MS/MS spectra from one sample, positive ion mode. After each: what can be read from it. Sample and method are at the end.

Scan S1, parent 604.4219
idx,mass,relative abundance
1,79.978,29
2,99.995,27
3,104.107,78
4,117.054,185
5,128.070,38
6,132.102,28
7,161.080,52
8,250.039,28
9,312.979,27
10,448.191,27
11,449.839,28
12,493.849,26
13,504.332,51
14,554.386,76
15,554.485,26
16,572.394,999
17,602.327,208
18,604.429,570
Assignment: Neutral losses: CH4O to 572.394. Low-mass fragments fit 117.054 C5H9O3+, 104.107 C5H14NO+. Retention time: 5.8 min.

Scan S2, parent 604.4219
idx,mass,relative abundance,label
1,389.887,16,
2,545.289,14,
3,554.383,69,C34H52NO5+ (loss of CH6O2)
4,571.202,24,
5,571.370,15,
6,572.394,999,C34H54NO6+ (loss of CH4O)
7,573.392,30,
8,584.254,24,
9,584.349,23,
10,585.206,19,
11,585.296,23,
12,586.296,17,
Assignment: Composition C35H58NO7+; not identified further. A better scan would help confirm this. (p = 0.95). Retention time: 5.8 min.

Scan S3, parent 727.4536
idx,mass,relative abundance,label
1,501.329,27,
2,519.342,43,C29H47N2O6+
3,599.370,14,
4,609.383,16,
5,617.374,16,
6,627.401,31,
7,655.410,19,
8,667.425,73,
9,668.420,24,
10,673.422,56,C41H57N2O6+ (loss of 3 H2O)
11,674.425,35,
12,691.431,250,C41H59N2O7+ (loss of 2 H2O)
13,692.435,127,C41H60N2O7+•
14,707.432,47,
15,708.435,29,
16,709.442,999,C41H61N2O8+ (loss of H2O)
17,710.445,435,
18,725.410,82,
Assignment: C41H63N2O9+; most likely C41H62N2O9 as [M+H]+. No structure assigned. (p = 0.75). Retention time: 5.9 min.

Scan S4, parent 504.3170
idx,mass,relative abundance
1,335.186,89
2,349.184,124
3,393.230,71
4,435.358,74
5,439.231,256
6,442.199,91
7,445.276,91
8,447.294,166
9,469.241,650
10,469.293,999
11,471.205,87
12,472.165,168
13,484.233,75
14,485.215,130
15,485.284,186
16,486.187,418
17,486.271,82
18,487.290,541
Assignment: Composition C25H46NO9+; not identified further. A better scan would help confirm this. Much of the strong signal is not assigned to this ion. Retention time: 6.0 min.

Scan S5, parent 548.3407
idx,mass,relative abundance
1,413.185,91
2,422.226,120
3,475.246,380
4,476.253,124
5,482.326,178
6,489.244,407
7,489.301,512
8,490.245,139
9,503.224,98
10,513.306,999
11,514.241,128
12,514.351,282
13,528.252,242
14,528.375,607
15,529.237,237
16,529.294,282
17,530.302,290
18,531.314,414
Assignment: Tentative composition C27H50NO10+. A better scan would help confirm this. Retention time: 6.1 min.

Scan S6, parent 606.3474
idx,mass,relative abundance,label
1,231.138,149,C15H19O2+
2,275.164,231,C17H23O3+
3,307.190,51,C18H27O4+
4,319.190,234,C19H27O4+
5,351.216,76,C20H31O5+
6,363.216,359,
7,364.219,87,
8,395.242,67,C22H35O6+
9,407.243,104,
10,439.269,97,C24H39O7+
11,469.279,93,C25H41O8+
12,479.225,264,
13,525.305,687,C28H45O9+ (loss of CH7NO3)
14,526.308,236,
15,535.355,68,
16,571.311,999,C29H47O11+ (loss of H2O + NH3)
17,572.314,458,
18,573.310,90,
Assignment: C29H52NO12+; most likely C29H48O12 as [M+NH4]+. No structure assigned. A better scan would help confirm this. (p = 0.88). Retention time: 6.3 min.

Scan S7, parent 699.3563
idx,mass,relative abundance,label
1,433.204,15,
2,543.379,22,
3,567.354,12,
4,571.371,27,
5,597.324,20,
6,623.342,15,
7,639.336,15,
8,641.350,999,
9,642.351,19,
10,661.421,20,
11,669.444,20,
12,679.430,182,
13,680.435,25,
14,681.345,205,C33H54NaO13+ (loss of H2O)
15,681.436,31,
16,682.362,14,
17,697.444,38,
18,699.354,751,C33H56NaO14+ (precursor)
Assignment: Tentative composition C33H56NaO14+. Another ion of the same compound would help confirm this. (p = 0.51). Retention time: 6.4 min.

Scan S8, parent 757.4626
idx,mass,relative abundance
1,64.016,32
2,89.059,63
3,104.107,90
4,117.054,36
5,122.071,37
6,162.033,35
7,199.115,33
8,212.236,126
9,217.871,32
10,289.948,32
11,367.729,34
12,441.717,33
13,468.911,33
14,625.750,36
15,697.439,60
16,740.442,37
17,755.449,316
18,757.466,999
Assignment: Neutral losses: C2H4O2 to 697.439. Low-mass fragments fit 117.054 C5H9O3+, 104.107 C5H14NO+, 89.059 C4H9O2+. Retention time: 6.5 min.

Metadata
Sample origin: Ostreopsis
MS platform: LTQ Orbitrap Elite
Extract: PPL solid phase extraction at pH 2
Method: HCD 25 fragmentation
Material: culture supernatant
Title: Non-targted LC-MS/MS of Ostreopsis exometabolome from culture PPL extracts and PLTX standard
